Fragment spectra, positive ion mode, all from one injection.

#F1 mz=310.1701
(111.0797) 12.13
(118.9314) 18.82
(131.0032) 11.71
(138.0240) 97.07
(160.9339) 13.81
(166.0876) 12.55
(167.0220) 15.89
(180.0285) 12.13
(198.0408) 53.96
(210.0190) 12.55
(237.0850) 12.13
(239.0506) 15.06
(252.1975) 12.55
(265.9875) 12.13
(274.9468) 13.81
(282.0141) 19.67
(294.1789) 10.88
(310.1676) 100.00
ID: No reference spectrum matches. Formula: undetermined. RT 5.5 min.

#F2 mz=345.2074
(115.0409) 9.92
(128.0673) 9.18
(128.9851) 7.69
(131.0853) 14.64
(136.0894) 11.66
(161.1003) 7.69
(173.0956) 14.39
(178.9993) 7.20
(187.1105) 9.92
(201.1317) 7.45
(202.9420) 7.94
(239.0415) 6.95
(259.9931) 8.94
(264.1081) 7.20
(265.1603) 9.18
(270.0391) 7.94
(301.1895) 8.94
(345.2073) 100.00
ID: The ion is C21H29O4+. RT 5.5 min.

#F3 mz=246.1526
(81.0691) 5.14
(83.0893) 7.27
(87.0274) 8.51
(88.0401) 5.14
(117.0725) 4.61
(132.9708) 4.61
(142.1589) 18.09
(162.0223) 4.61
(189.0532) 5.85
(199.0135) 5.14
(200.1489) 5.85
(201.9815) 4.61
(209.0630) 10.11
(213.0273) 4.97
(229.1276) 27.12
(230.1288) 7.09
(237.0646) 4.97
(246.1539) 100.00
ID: Likely formula C12H23NO2S ([M+H]+, ion C12H24NO2S+). RT 5.8 min.

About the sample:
Organism: Mus musculus
Instrument: maXis
Material: placenta
Treatment: poly I:C, Streptococcus
Study: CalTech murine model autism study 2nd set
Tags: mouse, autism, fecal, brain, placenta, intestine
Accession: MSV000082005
